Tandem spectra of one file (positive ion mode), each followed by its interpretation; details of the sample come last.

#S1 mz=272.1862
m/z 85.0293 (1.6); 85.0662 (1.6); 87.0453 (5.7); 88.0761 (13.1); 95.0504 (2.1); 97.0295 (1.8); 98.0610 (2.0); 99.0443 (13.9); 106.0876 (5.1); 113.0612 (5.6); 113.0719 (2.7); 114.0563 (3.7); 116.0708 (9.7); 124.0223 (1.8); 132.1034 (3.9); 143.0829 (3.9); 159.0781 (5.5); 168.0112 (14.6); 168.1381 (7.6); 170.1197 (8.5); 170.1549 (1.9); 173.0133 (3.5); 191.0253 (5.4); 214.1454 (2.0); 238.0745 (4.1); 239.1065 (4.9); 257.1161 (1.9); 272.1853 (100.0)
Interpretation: Small ions: 116.0708 C5H10NO2+, 99.0443 C5H7O2+, 88.0761 C4H10NO+. tR 33 s.

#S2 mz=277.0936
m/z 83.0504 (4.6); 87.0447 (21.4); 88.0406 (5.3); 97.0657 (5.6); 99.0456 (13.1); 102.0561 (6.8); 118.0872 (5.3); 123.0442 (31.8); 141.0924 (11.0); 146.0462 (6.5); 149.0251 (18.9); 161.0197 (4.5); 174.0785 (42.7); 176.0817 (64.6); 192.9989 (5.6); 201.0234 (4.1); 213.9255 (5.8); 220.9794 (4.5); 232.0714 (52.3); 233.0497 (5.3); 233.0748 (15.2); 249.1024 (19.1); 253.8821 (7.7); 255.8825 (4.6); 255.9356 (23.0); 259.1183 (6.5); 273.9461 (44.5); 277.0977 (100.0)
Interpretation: Small ions: 146.0462 C6H4N5+, 123.0442 C7H7O2+, 87.0447 C4H7O2+. tR 33 s.

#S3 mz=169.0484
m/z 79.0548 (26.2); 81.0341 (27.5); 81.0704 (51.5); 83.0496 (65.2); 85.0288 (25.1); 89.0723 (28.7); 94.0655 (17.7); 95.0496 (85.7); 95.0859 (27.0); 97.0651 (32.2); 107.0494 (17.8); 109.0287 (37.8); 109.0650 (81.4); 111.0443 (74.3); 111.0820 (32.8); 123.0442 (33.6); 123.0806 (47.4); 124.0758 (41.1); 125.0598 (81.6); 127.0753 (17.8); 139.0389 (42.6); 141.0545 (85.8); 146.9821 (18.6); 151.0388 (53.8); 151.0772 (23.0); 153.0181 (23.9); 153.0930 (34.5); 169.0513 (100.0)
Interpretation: Neutral losses: H2O to 151.0388, CO to 141.0545, CH2O to 139.0389, CO2 to 125.0598. Small ions: 141.0545 C7H9O3+, 139.0389 C7H7O3+, 125.0598 C7H9O2+, 123.0442 C7H7O2+, 111.0443 C6H7O2+, 109.0650 C7H9O+, 109.0287 C6H5O2+, 107.0494 C7H7O+, 97.0651 C6H9O+, 95.0496 C6H7O+, 85.0288 C4H5O2+, 83.0496 C5H7O+, 81.0704 C6H9+, 81.0341 C5H5O+, 79.0548 C6H7+. tR 40 s.

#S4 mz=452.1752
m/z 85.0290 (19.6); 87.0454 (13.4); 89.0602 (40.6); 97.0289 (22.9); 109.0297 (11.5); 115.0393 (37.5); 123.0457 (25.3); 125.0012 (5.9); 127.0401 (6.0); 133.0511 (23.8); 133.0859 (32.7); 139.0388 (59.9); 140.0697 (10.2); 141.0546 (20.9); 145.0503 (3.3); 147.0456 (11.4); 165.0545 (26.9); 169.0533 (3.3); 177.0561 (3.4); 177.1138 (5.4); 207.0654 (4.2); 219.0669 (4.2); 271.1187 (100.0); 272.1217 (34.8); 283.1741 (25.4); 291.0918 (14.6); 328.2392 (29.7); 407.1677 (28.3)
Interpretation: [M+NH4]+ of C18H26O12; a weak lead is COc1cc(OC2OC(COC3OCC(O)(CO)C3O)C(O)C(O)C2O)ccc1O or something close to it. tR 45 s.
Peak formulas, by exact mass: 85.0290: C4H5O2+; 89.0602: C4H9O2+; 97.0289: C5H5O2+; 115.0393: C5H7O3+; 127.0401: C6H7O3+; 139.0388: C7H7O3+; 141.0546: C7H9O3+; 165.0545: C9H9O3+; 207.0654: C11H11O4+; 271.1187: C13H19O6+; 291.0918: C8H19O11+

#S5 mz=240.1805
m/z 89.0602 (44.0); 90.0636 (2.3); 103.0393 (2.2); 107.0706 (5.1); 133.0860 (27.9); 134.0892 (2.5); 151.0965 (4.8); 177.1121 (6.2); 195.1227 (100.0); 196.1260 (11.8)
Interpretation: Likely 3,6,9,12-Tetraoxatetradecan-1-ol, CCOCCOCCOCCOCCO (C10H22O5, [M+NH4]+). tR 46 s.
Possible structures for C10H22O5 [M+NH4]+ (probability): 3,6,9,12-Tetraoxatetradecan-1-ol, CCOCCOCCOCCOCCO: 73%; something else: 27%
Peak formulas, by exact mass: 89.0602: C4H9O2+; 107.0706: C4H11O3+ from *OCCOCCO; 151.0965: C6H15O4+ from *OCCOCCOCCO; 177.1121: C8H17O4+ (C2H9NO lost); 195.1227: C8H19O5+ (C2H7N lost)

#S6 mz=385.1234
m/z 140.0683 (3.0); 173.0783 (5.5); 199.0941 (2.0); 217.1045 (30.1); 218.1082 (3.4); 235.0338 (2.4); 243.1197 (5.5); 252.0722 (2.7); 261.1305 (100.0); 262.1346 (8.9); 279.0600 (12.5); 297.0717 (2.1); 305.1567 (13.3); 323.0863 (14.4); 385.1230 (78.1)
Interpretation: [M+Na]+ of C12H27O10P; best candidate, uncertain: hexaethylene glycol monophosphate, O=P(O)(O)OCCOCCOCCOCCOCCOCCO. tR 46 s.
Possible structures for C12H27O10P [M+Na]+ (probability): hexaethylene glycol monophosphate, O=P(O)(O)OCCOCCOCCOCCOCCOCCO: 64%; something else: 36%
Peak formulas, by exact mass: 173.0783: C6H14NaO4+; 217.1045: C8H18NaO5+; 243.1197: C10H20NaO5+; 261.1305: C10H22NaO6+; 279.0600: C8H17NaO7P+; 305.1567: C12H26NaO7+ (HPO3 lost); 323.0863: C10H21NaO8P+ (C2H6O2 lost); 385.1230: precursor

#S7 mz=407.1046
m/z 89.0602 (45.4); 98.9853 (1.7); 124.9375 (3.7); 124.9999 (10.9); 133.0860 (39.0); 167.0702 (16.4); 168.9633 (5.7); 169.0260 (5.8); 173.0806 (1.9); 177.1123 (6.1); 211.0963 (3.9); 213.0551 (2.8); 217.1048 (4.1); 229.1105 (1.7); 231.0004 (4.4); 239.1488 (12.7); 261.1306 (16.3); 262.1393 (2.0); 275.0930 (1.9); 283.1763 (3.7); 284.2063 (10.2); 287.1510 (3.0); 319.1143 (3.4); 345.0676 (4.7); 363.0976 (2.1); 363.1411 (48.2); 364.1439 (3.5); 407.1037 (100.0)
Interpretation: Small ions: 89.0602 C4H9O2+. Possible markers: 89.0602 (polyethylene glycol unit). tR 46 s.

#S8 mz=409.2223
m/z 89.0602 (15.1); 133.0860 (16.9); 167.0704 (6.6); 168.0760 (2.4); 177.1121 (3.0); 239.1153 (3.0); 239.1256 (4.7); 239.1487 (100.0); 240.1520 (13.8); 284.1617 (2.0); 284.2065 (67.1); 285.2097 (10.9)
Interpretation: Small ions: 89.0602 C4H9O2+. Possible markers: 89.0602 (polyethylene glycol unit). tR 57 s.

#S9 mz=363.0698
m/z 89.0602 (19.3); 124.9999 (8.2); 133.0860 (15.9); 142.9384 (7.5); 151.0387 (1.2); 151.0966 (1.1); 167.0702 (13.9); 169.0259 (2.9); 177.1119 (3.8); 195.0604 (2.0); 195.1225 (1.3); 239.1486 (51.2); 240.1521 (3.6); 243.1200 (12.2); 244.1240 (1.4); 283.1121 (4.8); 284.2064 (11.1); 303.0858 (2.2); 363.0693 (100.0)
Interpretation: Small ions: 89.0602 C4H9O2+. Possible markers: 89.0602 (polyethylene glycol unit). tR 57 s.

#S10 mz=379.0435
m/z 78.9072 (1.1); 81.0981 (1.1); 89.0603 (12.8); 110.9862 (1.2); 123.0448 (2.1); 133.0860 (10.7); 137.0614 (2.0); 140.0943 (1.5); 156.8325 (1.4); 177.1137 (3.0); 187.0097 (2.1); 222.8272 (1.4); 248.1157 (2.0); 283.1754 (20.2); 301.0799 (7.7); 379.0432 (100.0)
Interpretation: Small ions: 123.0448 C7H7O2+, 89.0603 C4H9O2+. Possible markers: 89.0603 (polyethylene glycol unit). tR 58 s.

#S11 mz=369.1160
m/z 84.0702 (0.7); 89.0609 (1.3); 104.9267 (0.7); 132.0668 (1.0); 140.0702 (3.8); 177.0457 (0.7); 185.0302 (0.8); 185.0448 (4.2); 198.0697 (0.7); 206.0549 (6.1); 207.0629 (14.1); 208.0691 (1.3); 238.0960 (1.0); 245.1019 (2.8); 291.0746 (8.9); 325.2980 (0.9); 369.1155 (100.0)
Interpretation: C15H22NaO9+; most likely C15H22O9 as [M+Na]+. No structure assigned. tR 60 s.
Peak formulas, by exact mass: 185.0302: C4H9O8+; 185.0448: C8H9O5+; 206.0549: C9H11NaO4+•; 207.0629: C9H12NaO4+; 245.1019: C11H17O6+; 369.1155: precursor

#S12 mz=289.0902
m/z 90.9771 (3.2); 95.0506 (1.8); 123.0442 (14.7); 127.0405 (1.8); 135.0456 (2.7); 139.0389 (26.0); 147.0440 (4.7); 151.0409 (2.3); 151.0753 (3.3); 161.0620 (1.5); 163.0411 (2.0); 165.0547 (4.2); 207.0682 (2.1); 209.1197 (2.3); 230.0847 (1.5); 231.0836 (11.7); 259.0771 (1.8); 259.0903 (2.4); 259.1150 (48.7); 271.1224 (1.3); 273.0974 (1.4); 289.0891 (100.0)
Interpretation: Small ions: 139.0389 C7H7O3+, 123.0442 C7H7O2+. tR 90 s.

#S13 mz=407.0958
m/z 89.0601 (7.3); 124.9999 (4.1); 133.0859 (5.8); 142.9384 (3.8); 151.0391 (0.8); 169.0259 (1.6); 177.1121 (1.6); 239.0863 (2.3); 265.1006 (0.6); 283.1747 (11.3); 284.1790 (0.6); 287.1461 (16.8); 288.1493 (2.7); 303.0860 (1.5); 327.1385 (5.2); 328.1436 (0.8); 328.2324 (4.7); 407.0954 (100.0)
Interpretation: Small ions: 89.0601 C4H9O2+. Possible markers: 89.0601 (polyethylene glycol unit). tR 91 s.

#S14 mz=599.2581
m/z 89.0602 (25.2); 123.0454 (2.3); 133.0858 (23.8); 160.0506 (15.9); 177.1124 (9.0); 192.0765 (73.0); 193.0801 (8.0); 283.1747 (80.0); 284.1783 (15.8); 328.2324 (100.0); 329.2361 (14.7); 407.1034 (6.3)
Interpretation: Small ions: 89.0602 C4H9O2+. Possible markers: 89.0602 (polyethylene glycol unit). tR 93 s.

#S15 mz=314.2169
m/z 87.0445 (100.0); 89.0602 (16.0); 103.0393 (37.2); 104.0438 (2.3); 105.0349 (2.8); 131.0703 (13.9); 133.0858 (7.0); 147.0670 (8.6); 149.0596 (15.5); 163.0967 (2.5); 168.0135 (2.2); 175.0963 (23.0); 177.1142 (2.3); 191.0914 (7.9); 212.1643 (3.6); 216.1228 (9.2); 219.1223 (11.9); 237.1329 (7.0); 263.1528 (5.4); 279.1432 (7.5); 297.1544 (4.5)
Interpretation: Best ion formula, uncertain: C13H32NO7+. This spectrum alone may not be enough to confirm it. tR 95 s.
Possible structures for C13H28O7 [M+NH4]+ (probability): hexaethylene glycol monomethyl ether, COCCOCCOCCOCCOCCOCCO: 21%; OCCCOCCOCCOCCOCCOCCO: 4%; something else: 75%
Peak formulas, by exact mass: 87.0445: C4H7O2+; 89.0602: C4H9O2+; 103.0393: C4H7O3+; 131.0703: C6H11O3+; 149.0596: C9H9O2+; 216.1228: C10H18NO4+ (C3H14O3 lost); 219.1223: C10H19O5+ (C3H13NO2 lost); 237.1329: C10H21O6+ (C3H11NO lost)

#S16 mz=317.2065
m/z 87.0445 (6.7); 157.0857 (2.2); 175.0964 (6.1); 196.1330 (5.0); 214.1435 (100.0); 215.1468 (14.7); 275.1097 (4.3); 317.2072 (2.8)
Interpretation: Tentative formulas, best first: C15H29N2O5+ (76% of fragment height). The first would be C15H28N2O5 as [M+H]+. If C15H29N2O5+: assigned ions: 214.1435 C11H20NO3+, 196.1330 C11H18NO2+, 175.0964 C8H15O4+, 87.0445 C4H7O2+. tR 95 s.

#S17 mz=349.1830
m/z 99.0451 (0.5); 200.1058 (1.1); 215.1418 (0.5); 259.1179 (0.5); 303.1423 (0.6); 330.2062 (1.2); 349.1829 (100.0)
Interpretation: Ion formula C14H30NaO8+; adduct and structure open. Another ion of the same compound would help confirm this. tR 96 s.

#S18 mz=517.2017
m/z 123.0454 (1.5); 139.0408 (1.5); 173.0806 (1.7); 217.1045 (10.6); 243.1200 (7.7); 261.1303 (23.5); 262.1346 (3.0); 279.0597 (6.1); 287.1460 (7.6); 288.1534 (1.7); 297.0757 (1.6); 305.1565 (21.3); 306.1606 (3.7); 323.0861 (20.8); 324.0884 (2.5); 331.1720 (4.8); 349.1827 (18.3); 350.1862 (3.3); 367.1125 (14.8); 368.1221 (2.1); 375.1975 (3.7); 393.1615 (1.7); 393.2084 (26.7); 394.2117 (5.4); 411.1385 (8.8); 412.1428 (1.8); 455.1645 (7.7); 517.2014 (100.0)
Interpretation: C18H39NaO13P+; most likely C18H39O13P as [M+Na]+. No structure assigned. Likely class: Organic phosphoric acids and derivatives. tR 110 s.
Possible structures for C18H39O13P [M+Na]+ (probability): O=P(O)(O)OCCOCCOCCOCCOCCOCCOCCOCCOCCO (in silico): 14%; something else: 86%
Peak formulas, by exact mass: 173.0806: C8H13O4+; 217.1045: C8H18NaO5+; 243.1200: C10H20NaO5+; 261.1303: C10H22NaO6+; 279.0597: C8H17NaO7P+; 287.1460: C12H24NaO6+; 305.1565: C12H26NaO7+; 323.0861: C10H21NaO8P+; 331.1720: C14H28NaO7+; 349.1827: C14H30NaO8+; 367.1125: C12H25NaO9P+; 411.1385: C14H29NaO10P+; 455.1645: C16H33NaO11P+ (C2H6O2 lost); 517.2014: precursor

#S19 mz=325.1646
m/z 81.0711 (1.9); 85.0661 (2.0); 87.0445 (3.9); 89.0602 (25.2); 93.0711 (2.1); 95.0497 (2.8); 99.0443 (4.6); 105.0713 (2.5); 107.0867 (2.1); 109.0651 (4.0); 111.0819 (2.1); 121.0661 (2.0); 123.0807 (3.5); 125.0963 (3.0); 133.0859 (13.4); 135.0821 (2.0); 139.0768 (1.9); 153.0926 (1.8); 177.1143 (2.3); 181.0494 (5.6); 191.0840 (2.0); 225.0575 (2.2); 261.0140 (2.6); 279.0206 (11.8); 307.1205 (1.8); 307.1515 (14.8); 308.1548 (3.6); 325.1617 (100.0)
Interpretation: Small ions: 125.0963 C8H13O+, 123.0807 C8H11O+, 109.0651 C7H9O+, 99.0443 C5H7O2+, 95.0497 C6H7O+, 89.0602 C4H9O2+, 87.0445 C4H7O2+. Possible markers: 89.0602 (polyethylene glycol unit). tR 126 s.

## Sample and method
Source given for the study: drinking fountain
Acquired on: Q Exactive
Preparation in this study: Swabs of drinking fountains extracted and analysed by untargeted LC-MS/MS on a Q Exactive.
Setting: public drinking fountain
Material: drinking fountain swab
Project: Wide MS Course Human Habitat Group 5
